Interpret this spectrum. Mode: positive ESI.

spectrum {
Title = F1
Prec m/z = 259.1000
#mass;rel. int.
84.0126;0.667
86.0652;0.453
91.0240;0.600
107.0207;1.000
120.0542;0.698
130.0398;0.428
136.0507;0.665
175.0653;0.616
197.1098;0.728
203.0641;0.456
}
Low-mass fragments fit 130.0398 C7H4N3+. Eluted at 1.3 min.

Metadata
Study organism: Skin microbe isolates
Mass spectrometer: impact HD
Study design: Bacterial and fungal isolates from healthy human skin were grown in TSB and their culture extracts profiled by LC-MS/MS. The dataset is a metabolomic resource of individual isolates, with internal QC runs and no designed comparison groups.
Setting: human skin isolate
Extract: SPE HLB, 100% MeOH elution
Medium: TSB
Material: culture extract of skin isolate
Dataset: Human Skin Microbiome Isolates
